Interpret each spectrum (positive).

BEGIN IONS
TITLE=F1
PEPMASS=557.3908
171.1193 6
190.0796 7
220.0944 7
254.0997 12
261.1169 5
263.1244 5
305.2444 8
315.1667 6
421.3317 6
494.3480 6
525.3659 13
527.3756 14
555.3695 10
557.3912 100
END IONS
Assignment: C31H54N2NaO5+; most likely C31H54N2O5 as [M+Na]+. No structure assigned. A better scan would help confirm this. It comes off at 8.0 min.
Candidates for C31H54N2O5 [M+Na]+, with the chance of each: CCCCCCCCCC(C)=CC(CC=CCCC(=O)N(C)C(COC)C(=O)N1CCCC1C(C)=O)OC (0.22); something else (0.78)
Peak formulas, by exact mass: 220.0944 C10H15NNaO3+; 254.0997 C10H17NNaO5+; 263.1244 C13H20NaO4+; 315.1667 C16H24N2NaO3+; 421.3317 C26H45O4+; 525.3659 C30H50N2NaO4+ loss of CH4O; 557.3912 precursor

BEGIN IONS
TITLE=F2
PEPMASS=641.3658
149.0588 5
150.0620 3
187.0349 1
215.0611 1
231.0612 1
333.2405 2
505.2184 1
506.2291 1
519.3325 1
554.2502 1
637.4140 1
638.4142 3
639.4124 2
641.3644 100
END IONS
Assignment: Ion formula probably C35H54NaO9+. It comes off at 8.1 min.

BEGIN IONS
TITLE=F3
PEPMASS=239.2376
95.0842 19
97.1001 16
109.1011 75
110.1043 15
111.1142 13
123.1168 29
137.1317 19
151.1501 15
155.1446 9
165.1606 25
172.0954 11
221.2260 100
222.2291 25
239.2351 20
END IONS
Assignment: C16H31O+; most likely C16H30O as [M+H]+. No structure assigned. It comes off at 8.4 min.
Peak formulas, by exact mass: 97.1001 C7H13+; 109.1011 C8H13+; 123.1168 C9H15+; 137.1317 C10H17+; 221.2260 C16H29+ loss of H2O; 239.2351 precursor

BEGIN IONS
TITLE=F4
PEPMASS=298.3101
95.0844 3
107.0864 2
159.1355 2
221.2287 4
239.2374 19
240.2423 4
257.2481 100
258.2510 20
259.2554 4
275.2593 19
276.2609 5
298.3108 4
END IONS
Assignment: Ion formula probably C19H40NO+. Much of the strong signal is not assigned to this ion. It comes off at 8.7 min.

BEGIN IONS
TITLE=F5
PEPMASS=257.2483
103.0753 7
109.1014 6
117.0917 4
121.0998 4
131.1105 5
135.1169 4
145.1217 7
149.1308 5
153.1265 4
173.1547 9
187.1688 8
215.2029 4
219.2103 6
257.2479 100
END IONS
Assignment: Ion formula probably C16H33O2+. It comes off at 8.7 min.

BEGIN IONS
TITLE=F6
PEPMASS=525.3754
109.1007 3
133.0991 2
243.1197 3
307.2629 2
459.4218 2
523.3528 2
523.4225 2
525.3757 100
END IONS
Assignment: Ion formula probably C28H54NaO7+. A better scan would help confirm this. It comes off at 8.8 min.
Peak formulas, by exact mass: 109.1007 C8H13+; 243.1197 C10H20NaO5+; 307.2629 C20H35O2+; 525.3757 precursor

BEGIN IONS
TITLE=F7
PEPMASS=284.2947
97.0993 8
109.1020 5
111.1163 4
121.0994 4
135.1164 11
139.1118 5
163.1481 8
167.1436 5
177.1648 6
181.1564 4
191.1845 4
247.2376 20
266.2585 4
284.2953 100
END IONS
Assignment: Ion formula probably C18H38NO+. A better scan would help confirm this. It comes off at 8.9 min.

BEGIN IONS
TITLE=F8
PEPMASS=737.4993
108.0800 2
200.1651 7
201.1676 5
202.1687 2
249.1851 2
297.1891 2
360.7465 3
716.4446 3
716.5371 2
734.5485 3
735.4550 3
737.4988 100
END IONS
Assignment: Ion formula probably C41H71NO8P+. The selected precursor is its M+1 isotope peak. It comes off at 9.2 min.

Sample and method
Sample origin: Cyanobacteria
Instrument: maXis
Study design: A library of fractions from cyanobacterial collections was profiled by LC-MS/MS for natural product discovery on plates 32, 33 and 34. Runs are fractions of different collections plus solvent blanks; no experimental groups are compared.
Project: Cyanobacteria Plate 32 33 34
